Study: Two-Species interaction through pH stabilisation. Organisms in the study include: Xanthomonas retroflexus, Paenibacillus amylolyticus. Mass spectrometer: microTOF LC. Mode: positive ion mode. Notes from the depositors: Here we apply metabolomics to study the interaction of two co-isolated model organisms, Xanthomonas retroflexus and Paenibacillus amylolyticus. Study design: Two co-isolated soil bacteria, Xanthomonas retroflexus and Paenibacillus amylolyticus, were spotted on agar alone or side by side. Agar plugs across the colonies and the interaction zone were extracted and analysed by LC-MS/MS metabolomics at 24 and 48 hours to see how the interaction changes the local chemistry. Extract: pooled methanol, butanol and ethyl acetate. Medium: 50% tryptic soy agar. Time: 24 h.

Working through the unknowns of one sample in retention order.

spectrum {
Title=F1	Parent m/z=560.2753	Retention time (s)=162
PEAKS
(120.1008 | 10)
(127.1055 | 8)
(129.1222 | 9)
(141.1208 | 12)
(169.1146 | 15)
(171.0943 | 10) "C11H11N2+"
(183.1594 | 5) "C9H19N4+"
(201.1326 | 5)
(213.1726 | 7) "C10H21N4O+"
(217.1420 | 10)
(226.1435 | 8)
(228.1452 | 6) "C9H18N5O2+"
(244.1447 | 9)
(245.1264 | 100) "C9H17N4O4+"
(246.1292 | 9)
(316.1684 | 6)
(401.2482 | 4) "C23H33N2O4+"
}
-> Ion formula probably C27H38N5O8+. A better scan would help confirm this. Estimated probability 0.63.
Candidates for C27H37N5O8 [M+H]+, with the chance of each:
0.41 CC(N)C(=O)N1CCCC1C(=O)NC(Cc1ccccc1)C(=O)N1CCCC1C(=O)NC(CCC(=O)O)C(=O)O
0.59 other

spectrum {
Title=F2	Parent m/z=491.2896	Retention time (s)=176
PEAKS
(136.0943 | 22)
(229.1668 | 100) "C10H21N4O2+"
(230.1697 | 12)
(235.1553 | 14)
(245.1400 | 25)
}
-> Composition C25H39N4O6+; not identified further. A better scan would help confirm this. Estimated probability 0.93.

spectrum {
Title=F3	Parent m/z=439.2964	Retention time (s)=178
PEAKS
(183.1637 | 20)
(211.1579 | 17)
(229.1674 | 100) "C10H21N4O2+"
(230.1696 | 13)
(326.2150 | 50) "C21H28NO2+"
(327.2183 | 10)
}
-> Ion formula probably C22H39N4O5+. A better scan would help confirm this. Estimated probability 0.64.
Candidates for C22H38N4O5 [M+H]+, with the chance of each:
0.07 CC(C)CC(N)C(=O)N1CCCC1C(=O)N1CCCC1C(=O)NC(CC(C)C)C(=O)O
0.03 CCC(C)C(N)C(=O)N1CCCC1C(=O)N1CCCC1C(=O)NC(CC(C)C)C(=O)O (in silico)
0.03 CCC(C)C(N)C(=O)N1CCCC1C(=O)N1CCCC1C(=O)NC(C(=O)O)C(C)CC (in silico)
0.87 other
